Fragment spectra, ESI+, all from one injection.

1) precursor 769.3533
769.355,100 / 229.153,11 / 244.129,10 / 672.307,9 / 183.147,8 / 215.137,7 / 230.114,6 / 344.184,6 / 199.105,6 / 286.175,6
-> C39H50N6NaO9+; most likely C39H50N6O9 as [M+Na]+. No structure assigned. This ion alone may not settle the call. (p = 0.71). RT = 362 s.
Fragment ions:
  199.105 C7H16N2NaO3+
  229.153 C11H21N2O3+
  769.355 C39H50N6NaO9+ (precursor)

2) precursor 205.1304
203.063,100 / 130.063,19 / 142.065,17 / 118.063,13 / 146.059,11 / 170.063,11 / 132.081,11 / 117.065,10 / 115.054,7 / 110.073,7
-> Tentative composition C10H18N2NaO+. This ion alone may not settle the call. Much of the strong signal is not assigned to this ion. RT = 365 s

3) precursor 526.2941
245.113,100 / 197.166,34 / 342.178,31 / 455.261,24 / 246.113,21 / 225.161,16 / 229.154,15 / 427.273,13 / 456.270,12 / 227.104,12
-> No formula scored well. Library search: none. RT = 367 s

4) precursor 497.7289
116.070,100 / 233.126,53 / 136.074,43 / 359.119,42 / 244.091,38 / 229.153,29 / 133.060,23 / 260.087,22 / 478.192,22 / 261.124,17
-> Small ions: 116.070 C5H10NO2+. No formula scored well. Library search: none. RT = 370 s

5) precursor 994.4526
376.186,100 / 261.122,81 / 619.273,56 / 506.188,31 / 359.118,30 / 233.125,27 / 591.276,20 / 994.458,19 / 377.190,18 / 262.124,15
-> Tentative composition C47H64N9O15+. (p = 0.61). RT = 370 s.
Fragment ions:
  233.125 C9H13N8+
  261.122 C14H17N2O3+
  994.458 C47H64N9O15+ (precursor)

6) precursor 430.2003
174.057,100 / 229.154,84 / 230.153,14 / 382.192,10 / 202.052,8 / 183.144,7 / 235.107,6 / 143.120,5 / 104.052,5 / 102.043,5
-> C19H32N3O6S+; most likely C19H31N3O6S as [M+H]+. No structure assigned. (p = 0.70). RT = 376 s.
Fragment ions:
  104.052 C4H10NS+
  174.057 C7H12NO2S+
  229.154 C11H21N2O3+
  230.153 C15H20NO+
  235.107 C12H15N2O3+

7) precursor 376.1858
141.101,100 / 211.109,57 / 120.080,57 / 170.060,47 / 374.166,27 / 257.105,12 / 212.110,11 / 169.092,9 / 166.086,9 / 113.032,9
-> C19H26N3O5+; most likely C19H25N3O5 as [M+H]+. No structure assigned. (p = 0.76). RT = 380 s.
Candidates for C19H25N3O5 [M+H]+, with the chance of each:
  CC(C)CC1NC(=O)C(CC(=O)NC(Cc2ccccc2)C(=O)O)NC1=O (in silico), p=16%
  none of these, p=84%
Fragment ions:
  120.080 C8H10N+
  141.101 C7H13N2O+
  166.086 C9H12NO2+
  170.060 C11H8NO+
  211.109 C13H13N3+•
  257.105 C15H15NO3+•

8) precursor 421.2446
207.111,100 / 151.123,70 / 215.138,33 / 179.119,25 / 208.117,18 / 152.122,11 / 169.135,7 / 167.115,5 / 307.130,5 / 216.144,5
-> C21H33N4O5+; most likely C21H32N4O5 as [M+H]+. No structure assigned. (p = 0.80). RT = 381 s.
Fragment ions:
  151.123 C9H15N2+
  207.111 C11H15N2O2+
  215.138 C10H19N2O3+

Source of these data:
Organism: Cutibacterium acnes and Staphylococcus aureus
Instrument: maXis
Study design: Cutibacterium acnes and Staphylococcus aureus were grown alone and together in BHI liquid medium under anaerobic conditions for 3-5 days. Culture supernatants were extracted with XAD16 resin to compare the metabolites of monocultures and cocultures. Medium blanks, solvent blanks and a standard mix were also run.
Sample: strain: KPA171202 and JE2; medium: BHI liquid medium; setting: anaerobic culture; method: C18 reversed phase, ESI positive, maXis Q-TOF; material: culture supernatant XAD16 extract; treatment: coculture
Study: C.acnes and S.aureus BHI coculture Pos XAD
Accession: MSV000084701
